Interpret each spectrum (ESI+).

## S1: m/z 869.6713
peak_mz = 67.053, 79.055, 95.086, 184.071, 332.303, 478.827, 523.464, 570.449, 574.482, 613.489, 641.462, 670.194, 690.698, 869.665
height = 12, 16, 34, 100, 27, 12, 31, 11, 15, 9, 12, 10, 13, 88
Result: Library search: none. No formula scored well. Small ions: 95.086 C7H11+, 79.055 C6H7+. Elutes at 451 s.

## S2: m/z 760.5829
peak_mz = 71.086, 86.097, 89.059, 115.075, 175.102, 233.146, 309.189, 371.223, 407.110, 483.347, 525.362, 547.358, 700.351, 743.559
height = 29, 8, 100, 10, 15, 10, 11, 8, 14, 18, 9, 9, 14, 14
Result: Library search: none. No formula scored well. Small ions: 89.059 C4H9O2+, 86.097 C5H12N+, 71.086 C5H11+. Often a marker: 89.059 (polyethylene glycol unit); isomers are possible. Elutes at 206 s.

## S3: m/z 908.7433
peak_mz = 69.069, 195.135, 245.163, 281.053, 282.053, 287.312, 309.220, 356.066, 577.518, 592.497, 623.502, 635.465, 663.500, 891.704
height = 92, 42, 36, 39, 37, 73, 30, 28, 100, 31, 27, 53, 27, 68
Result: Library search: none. No formula scored well. Small ions: 69.069 C5H9+. Elutes at 435 s.

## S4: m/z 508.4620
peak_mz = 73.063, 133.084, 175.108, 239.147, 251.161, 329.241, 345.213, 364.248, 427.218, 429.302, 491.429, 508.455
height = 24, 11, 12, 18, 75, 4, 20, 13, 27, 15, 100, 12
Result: Best ion formula, uncertain: C28H62NO6+. Much of the strong signal is not assigned to this ion. Elutes at 316 s.

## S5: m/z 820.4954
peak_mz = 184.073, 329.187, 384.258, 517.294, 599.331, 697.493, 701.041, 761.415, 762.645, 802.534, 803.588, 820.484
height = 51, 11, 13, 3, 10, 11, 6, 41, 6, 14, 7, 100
label = -, -, -, -, -, -, -, C40H67KO9P+ (C3H9N lost), -, -, -, C43H76KNO9P+ (precursor)
Result: Best ion formula, uncertain: C43H76KNO9P+. Elutes at 286 s.

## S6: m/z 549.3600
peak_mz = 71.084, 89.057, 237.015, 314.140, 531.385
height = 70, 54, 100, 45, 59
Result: Best ion formula, uncertain: C28H54O8P+. Elutes at 285 s.

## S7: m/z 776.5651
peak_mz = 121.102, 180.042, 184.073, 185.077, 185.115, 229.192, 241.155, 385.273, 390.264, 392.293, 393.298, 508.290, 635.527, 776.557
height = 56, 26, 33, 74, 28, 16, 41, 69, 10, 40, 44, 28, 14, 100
label = C9H13+, C5H11NO4P+, C5H15NO4P+, -, -, -, C10H26O4P+, -, C23H36NO4+, -, C24H41O4+, -, -, C45H79NO7P+ (precursor)
Result: Ion formula C45H79NO7P+; adduct and structure open. Likely class: Glycerophospholipids. (p = 1.00). Elutes at 406 s.

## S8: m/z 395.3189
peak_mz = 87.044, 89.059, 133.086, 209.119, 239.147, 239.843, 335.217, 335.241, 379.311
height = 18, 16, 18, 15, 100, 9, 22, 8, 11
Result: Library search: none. No formula scored well. Small ions: 89.059 C4H9O2+, 87.044 C4H7O2+. Often a marker: 89.059 (polyethylene glycol unit); isomers are possible. Elutes at 571 s.

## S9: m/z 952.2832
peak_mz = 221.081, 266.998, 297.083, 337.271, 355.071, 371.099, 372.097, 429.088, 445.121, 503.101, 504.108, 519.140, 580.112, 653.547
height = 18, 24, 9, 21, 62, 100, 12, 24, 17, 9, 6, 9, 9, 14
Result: Reads as siloxane background ion. (p = 0.95). Elutes at 449 s.

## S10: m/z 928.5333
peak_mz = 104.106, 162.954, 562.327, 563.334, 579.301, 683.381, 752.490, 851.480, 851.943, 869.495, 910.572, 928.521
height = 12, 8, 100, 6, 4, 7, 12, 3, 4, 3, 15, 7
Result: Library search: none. No formula scored well. Precursor loses C6H8O6 to 752.490. Small ions: 104.106 C5H14NO+. Elutes at 250 s.

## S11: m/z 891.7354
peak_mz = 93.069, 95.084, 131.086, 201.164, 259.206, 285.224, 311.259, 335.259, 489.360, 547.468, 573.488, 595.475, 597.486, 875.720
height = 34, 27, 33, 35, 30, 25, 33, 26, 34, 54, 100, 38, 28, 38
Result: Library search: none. No formula scored well. Small ions: 131.086 C10H11+, 93.069 C7H9+. Elutes at 456 s.

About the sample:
Mass spectrometer: 6560 Q-TOF LC/MS
Study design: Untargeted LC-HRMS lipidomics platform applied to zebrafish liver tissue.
Run type: pooled QC
Title: Lipidomics of zebrafish liver tissues
Tags: lipidomics
Accession: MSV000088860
